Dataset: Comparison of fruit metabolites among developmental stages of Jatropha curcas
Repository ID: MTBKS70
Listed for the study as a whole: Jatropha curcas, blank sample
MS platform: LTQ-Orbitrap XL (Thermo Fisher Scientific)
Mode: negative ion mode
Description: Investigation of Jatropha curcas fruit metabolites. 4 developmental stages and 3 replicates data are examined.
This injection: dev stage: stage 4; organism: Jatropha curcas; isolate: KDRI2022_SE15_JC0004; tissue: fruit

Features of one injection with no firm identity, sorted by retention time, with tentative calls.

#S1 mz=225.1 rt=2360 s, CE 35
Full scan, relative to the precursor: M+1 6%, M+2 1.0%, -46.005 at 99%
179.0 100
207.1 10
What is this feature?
Ion formula probably C7H13O8-.

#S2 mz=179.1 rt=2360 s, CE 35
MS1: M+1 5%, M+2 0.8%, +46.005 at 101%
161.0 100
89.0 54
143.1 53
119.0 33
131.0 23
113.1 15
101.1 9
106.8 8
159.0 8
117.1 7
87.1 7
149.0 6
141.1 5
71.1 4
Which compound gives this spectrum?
Ion formula probably C6H11O6-. This scan alone may not settle the call.

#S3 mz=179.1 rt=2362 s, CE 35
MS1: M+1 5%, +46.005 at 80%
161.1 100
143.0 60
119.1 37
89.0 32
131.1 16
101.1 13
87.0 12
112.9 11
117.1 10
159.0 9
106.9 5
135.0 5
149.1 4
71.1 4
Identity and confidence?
Ion formula probably C6H11O6-. This scan alone may not settle the call.

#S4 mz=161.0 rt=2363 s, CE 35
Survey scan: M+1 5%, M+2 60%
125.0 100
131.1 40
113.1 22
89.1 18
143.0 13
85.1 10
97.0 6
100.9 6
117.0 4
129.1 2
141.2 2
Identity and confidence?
The ion is C6H3Cl2O-. May be an in-source fragment.

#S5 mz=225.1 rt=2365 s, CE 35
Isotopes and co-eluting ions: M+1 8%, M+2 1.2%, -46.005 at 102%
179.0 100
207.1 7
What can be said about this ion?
Ion formula probably C7H13O8-. This ion alone may not settle the call.

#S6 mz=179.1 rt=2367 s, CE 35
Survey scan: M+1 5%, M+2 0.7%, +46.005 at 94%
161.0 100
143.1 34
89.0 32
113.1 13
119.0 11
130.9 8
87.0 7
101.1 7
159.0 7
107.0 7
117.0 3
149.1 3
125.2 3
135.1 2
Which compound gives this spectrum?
Ion formula probably C6H11O6-. This scan alone may not settle the call.

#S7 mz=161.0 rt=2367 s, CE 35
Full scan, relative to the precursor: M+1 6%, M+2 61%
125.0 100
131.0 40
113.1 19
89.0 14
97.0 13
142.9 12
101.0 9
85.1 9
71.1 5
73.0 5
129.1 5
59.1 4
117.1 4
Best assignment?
The ion is C6H3Cl2O-. May be an in-source fragment.

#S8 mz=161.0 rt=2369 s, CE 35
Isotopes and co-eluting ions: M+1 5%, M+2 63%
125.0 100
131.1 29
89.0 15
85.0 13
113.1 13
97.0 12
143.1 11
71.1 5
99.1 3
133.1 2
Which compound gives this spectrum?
Ion formula probably C6H3Cl2O-. May be an in-source fragment.

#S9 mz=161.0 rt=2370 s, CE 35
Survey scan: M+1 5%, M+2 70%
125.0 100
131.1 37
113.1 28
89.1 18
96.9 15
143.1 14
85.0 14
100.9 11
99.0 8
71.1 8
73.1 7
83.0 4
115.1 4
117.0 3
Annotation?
Ion formula probably C6H3Cl2O-. May be an in-source fragment.

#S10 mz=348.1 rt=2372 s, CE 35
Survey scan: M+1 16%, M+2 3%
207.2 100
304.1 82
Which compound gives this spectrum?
Ion formula probably C16H18N3O4S-. This scan alone may not settle the call.

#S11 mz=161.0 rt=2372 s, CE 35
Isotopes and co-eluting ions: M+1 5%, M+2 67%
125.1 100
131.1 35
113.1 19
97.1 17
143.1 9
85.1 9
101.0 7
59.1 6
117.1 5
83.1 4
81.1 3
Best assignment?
Ion formula probably C6H3Cl2O-. This scan alone may not settle the call.

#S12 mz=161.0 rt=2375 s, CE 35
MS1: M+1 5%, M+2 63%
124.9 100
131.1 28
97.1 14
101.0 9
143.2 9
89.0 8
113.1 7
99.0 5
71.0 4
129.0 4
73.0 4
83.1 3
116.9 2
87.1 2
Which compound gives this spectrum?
Ion formula probably C6H3Cl2O-. This scan alone may not settle the call.

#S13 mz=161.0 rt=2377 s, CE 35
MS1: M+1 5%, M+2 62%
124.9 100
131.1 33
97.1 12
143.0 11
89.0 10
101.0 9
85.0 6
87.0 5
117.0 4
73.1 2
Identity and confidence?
Ion formula probably C6H3Cl2O-. This scan alone may not settle the call.

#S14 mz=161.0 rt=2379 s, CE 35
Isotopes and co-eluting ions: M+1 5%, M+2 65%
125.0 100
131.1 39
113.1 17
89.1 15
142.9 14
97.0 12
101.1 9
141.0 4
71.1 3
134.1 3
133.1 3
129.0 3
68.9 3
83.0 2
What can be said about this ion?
Ion formula probably C6H3Cl2O-. This scan alone may not settle the call.

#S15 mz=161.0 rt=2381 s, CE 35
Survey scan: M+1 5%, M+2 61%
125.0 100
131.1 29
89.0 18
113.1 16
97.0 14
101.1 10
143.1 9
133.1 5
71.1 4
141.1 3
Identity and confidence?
Ion formula probably C6H3Cl2O-. This scan alone may not settle the call.

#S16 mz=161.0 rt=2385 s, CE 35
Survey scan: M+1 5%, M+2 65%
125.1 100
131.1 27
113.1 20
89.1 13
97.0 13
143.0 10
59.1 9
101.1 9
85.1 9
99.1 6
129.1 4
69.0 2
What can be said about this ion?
Ion formula probably C6H3Cl2O-. This scan alone may not settle the call.

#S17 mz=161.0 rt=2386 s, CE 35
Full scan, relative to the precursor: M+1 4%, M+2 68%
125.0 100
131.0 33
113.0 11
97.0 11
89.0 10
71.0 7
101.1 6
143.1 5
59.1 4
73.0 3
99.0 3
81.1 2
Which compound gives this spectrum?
Ion formula probably C6H3Cl2O-. This scan alone may not settle the call.

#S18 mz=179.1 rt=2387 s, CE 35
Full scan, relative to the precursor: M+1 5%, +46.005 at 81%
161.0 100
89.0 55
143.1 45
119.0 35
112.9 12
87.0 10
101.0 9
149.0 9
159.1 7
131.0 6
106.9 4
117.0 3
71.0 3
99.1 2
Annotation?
Ion formula probably C6H11O6-. This scan alone may not settle the call.

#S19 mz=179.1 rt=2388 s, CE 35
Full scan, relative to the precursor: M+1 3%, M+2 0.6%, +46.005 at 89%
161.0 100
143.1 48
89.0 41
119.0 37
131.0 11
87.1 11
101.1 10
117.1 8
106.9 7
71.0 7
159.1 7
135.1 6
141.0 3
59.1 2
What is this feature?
Ion formula probably C6H11O6-. This scan alone may not settle the call.

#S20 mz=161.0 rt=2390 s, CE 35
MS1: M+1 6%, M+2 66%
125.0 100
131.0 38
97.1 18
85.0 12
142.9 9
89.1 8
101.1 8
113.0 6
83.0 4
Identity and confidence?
Ion formula probably C6H3Cl2O-. This scan alone may not settle the call.

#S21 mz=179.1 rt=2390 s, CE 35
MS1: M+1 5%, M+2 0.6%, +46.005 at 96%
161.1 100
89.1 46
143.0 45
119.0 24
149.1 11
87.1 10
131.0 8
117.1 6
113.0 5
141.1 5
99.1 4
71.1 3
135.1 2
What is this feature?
Ion formula probably C6H11O6-. This scan alone may not settle the call.

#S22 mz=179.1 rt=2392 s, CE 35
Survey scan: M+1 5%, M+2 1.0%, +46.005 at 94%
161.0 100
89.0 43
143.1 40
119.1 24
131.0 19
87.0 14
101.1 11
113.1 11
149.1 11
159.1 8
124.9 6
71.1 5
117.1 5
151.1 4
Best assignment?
Ion formula probably C6H11O6-. This scan alone may not settle the call.

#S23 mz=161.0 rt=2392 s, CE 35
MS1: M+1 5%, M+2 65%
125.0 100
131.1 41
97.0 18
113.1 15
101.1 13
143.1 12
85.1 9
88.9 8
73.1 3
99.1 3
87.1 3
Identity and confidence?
Ion formula probably C6H3Cl2O-. This scan alone may not settle the call.

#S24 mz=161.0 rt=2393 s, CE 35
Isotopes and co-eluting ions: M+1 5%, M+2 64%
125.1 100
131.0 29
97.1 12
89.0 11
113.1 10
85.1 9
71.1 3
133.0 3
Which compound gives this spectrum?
Ion formula probably C6H3Cl2O-. This scan alone may not settle the call.

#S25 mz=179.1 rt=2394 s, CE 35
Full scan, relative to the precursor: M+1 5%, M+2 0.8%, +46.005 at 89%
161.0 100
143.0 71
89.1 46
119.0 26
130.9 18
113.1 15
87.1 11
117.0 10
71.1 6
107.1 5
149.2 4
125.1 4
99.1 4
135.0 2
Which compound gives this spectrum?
Ion formula probably C6H11O6-. This scan alone may not settle the call.

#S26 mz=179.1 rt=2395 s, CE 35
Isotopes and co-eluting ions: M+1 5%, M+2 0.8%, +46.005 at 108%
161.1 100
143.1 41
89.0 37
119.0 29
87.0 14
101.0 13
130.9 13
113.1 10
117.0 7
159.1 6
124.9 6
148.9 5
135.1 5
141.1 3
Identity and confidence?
Ion formula probably C6H11O6-. This scan alone may not settle the call.

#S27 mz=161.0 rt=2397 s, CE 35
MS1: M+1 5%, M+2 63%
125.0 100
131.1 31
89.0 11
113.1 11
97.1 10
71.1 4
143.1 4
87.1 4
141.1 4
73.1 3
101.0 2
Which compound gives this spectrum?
Ion formula probably C6H3Cl2O-. This scan alone may not settle the call.

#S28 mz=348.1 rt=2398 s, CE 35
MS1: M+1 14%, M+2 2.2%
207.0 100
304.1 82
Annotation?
Tentatively Ampicillin, CC1(C)SC2C(NC(=O)C(N)c3ccccc3)C(=O)N2C1C(=O)O or a related isomer (C16H19N3O4S, [M-H]-). This scan alone may not settle the call. Confidence 0.56.
Ranked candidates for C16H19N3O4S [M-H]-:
Ampicillin, CC1(C)SC2C(NC(=O)C(N)c3ccccc3)C(=O)N2C1C(=O)O (0.56)
CC1(C)SC2CN(NC(=O)Cc3ccccc3)C(=O)N2C1C(=O)O (0.06)
Penicillin T, CC1(C)SC2C(NC(=O)Cc3ccc(N)cc3)C(=O)N2C1C(=O)O (0.06)
cephradine, CC1=C(C(=O)O)N2C(=O)C(NC(=O)C(N)C3=CCC=CC3)C2SC1 (0.04)
other (0.28)

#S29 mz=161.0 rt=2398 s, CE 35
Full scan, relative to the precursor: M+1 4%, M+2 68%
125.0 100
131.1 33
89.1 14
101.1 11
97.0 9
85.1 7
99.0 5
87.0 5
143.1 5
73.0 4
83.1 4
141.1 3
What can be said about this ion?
Ion formula probably C6H3Cl2O-. This scan alone may not settle the call.
